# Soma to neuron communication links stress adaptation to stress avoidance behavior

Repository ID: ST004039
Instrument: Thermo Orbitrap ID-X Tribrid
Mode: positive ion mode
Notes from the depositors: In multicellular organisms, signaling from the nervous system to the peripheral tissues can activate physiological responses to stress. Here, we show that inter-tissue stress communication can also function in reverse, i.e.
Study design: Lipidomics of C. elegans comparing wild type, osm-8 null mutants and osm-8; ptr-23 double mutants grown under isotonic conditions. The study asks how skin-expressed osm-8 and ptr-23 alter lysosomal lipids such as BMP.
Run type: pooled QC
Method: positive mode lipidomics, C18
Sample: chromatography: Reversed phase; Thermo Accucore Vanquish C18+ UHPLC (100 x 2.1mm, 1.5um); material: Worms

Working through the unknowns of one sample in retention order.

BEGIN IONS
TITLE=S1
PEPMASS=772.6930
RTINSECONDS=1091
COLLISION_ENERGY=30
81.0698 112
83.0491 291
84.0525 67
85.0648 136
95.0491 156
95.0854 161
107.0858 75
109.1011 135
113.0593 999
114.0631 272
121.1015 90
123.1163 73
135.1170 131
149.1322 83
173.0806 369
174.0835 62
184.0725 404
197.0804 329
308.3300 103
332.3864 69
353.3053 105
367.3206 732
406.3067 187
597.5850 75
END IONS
Low-mass fragments fit 173.0806 C8H13O4+, 149.1322 C11H17+, 135.1170 C10H15+, 123.1163 C9H15+, 113.0593 C6H9O2+, 109.1011 C8H13+, 107.0858 C8H11+, 95.0854 C7H11+, 95.0491 C6H7O+, 85.0648 C5H9O+, 83.0491 C5H7O+, 81.0698 C6H9+. No formula scored well. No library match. The spectrum may be mixed.

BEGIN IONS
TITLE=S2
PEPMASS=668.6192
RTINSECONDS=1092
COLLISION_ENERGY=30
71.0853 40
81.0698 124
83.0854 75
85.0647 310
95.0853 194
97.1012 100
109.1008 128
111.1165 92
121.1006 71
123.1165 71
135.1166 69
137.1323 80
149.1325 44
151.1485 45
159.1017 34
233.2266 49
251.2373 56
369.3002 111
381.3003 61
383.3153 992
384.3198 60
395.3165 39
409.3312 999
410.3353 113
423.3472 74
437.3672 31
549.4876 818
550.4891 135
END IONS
Best ion formula, uncertain: C41H82NO5+. The spectrum may be mixed.

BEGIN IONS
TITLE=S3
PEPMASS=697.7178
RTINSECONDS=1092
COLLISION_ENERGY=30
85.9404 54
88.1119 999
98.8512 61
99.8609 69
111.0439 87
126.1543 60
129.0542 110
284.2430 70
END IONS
Candidate ion formulas, none certain: C44H93N2O3+ (score 0.77, explains 56%). Assuming C44H93N2O3+: fragments: 129.0542 C6H9O3+, 111.0439 C6H7O2+, 88.1119 C5H14N+. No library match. The spectrum may be mixed.

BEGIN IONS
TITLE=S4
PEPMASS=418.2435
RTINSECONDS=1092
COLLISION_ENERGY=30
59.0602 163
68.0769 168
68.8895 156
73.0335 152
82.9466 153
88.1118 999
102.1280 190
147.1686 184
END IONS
Low-mass fragments fit 102.1280 C6H16N+, 88.1118 C5H14N+, 59.0602 C2H7N2+. Candidate ion formulas, none certain: C20H36NO8+ (score 0.36, explains 37%). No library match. The spectrum may be mixed.

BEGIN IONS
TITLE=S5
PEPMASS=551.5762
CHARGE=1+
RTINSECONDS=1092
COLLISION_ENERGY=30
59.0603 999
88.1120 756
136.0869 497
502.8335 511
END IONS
Best ion formula, uncertain: C37H75O2+. This ion alone may not settle the call. Some main peaks are unassigned, so the spectrum may be mixed.

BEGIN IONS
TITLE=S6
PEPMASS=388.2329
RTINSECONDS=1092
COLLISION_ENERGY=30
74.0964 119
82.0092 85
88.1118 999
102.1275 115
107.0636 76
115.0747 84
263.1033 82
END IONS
Best ion formula, uncertain: C19H34NO7+. This ion alone may not settle the call. The spectrum may be mixed.
Annotated peaks: 115.0747: C6H11O2+; 102.1275: C6H16N+; 88.1118: C5H14N+; 74.0964: C4H12N+

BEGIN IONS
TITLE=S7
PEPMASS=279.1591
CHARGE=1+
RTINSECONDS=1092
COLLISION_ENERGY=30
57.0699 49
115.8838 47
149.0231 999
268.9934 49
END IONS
C16H23O4+; most likely C16H22O4 as [M+H]+. No structure assigned. Class: Benzene and substituted derivatives.
Structure candidates for C16H22O4 [M+H]+, most likely first: Dibutyl phthalate, CCCCOC(=O)c1ccccc1C(=O)OCCCC 0.30; Diisobutyl phthalate, CC(C)COC(=O)c1ccccc1C(=O)OCC(C)C 0.17; Octyl hydrogen phthalate, CCCCCCCCOC(=O)c1ccccc1C(=O)O 0.04; something else 0.49
Annotated peaks: 149.0231: C8H5O3+; 57.0699: C4H9+

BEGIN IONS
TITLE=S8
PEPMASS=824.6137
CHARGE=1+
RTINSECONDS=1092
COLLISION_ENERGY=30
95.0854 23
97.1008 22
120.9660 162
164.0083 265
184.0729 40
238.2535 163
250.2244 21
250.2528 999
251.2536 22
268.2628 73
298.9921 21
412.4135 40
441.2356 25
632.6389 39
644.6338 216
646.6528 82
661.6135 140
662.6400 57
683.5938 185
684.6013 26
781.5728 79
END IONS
Best ion formula, uncertain: C45H88NNaO8P+.
Annotated peaks: 781.5728: C43H83NaO8P+ (loss of C2H5N); 683.5938: C43H80NaO4+; 662.6400: C41H85NNaO3+; 661.6135: C43H81O4+; 644.6338: C43H82NO2+; 268.2628: C17H34NO+; 250.2528: C17H32N+; 238.2535: C16H32N+; 164.0083: C2H8NNaO4P+

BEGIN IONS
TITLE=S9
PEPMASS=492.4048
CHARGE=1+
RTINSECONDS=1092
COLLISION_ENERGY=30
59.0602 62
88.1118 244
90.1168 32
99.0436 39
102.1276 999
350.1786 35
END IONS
Best ion formula, uncertain: C30H54NO4+.
Annotated peaks: 102.1276: C6H16N+; 88.1118: C5H14N+

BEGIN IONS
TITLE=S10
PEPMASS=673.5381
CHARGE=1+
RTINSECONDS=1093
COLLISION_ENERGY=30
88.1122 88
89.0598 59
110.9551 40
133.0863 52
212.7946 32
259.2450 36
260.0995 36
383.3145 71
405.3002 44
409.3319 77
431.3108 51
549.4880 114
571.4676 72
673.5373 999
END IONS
Best ion formula, uncertain: C40H74NaO6+.
Annotated peaks: 673.5373: precursor; 571.4676: C35H64NaO4+; 549.4880: C35H65O4+; 405.3002: C25H41O4+; 383.3145: C23H43O4+

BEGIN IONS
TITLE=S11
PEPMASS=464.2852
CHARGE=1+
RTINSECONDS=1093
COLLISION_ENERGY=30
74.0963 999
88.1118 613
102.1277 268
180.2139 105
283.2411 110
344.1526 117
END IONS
Best ion formula, uncertain: C22H42NO9+. This ion alone may not settle the call. The spectrum may be mixed.
Annotated peaks: 283.2411: C21H31+; 102.1277: C6H16N+; 88.1118: C5H14N+; 74.0963: C4H12N+

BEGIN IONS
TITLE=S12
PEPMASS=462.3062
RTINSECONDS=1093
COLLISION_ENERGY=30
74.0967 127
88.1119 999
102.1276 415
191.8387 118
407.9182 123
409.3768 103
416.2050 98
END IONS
Candidate ion formulas, none certain: C23H44NO8+ (score 0.65, explains 60%). Assuming C23H44NO8+: fragment formulas: 102.1276 C6H16N+, 88.1119 C5H14N+, 74.0967 C4H12N+. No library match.

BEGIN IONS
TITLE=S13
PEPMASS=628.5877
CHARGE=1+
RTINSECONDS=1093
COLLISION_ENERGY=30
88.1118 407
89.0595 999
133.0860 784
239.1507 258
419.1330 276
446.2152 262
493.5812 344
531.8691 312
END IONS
The ion is C38H78NO5+. This scan alone may not settle the call.

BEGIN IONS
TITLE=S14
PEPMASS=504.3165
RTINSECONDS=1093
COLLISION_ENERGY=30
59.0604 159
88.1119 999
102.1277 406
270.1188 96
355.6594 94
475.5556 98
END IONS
Low-mass fragments fit 102.1277 C6H16N+, 88.1119 C5H14N+, 59.0604 C2H7N2+. No formula scored well. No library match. The spectrum may be mixed.

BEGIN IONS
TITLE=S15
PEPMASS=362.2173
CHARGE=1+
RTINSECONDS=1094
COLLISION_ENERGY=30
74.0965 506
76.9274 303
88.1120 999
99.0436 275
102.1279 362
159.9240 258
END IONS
Best ion formula, uncertain: C17H32NO7+. This scan alone may not settle the call.
Annotated peaks: 99.0436: C5H7O2+

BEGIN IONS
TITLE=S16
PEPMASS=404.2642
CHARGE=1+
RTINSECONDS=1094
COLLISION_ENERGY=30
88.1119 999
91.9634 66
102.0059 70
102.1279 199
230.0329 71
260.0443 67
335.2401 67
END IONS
Best ion formula, uncertain: C20H38NO7+. This scan alone may not settle the call.
Annotated peaks: 102.1279: C6H16N+; 88.1119: C5H14N+

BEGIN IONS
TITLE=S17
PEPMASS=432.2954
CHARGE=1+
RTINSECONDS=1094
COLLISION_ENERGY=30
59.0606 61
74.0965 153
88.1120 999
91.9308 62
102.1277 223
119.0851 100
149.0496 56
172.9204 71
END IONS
Best ion formula, uncertain: C22H42NO7+.
Structure candidates for C22H38O7 [M+NH4]+, most likely first: Ascorbyl palmitate, CCCCCCCCCCCCCCCC(=O)OCC(O)C1OC(=O)C(O)=C1O 0.14; something else 0.86
Annotated peaks: 119.0851: C9H11+; 102.1277: C6H16N+; 88.1120: C5H14N+; 74.0965: C4H12N+

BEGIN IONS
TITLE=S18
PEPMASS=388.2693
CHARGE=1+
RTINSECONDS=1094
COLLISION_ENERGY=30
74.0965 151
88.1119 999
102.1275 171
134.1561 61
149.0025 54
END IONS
Best ion formula, uncertain: C20H38NO6+. This scan alone may not settle the call.
Annotated peaks: 102.1275: C6H16N+; 88.1119: C5H14N+; 74.0965: C4H12N+

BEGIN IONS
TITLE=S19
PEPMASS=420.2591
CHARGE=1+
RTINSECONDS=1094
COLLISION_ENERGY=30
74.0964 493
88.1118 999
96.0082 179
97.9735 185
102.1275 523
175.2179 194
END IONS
Best ion formula, uncertain: C20H38NO8+.
Annotated peaks: 102.1275: C6H16N+; 96.0082: C4H2NO2+; 88.1118: C5H14N+; 74.0964: C4H12N+
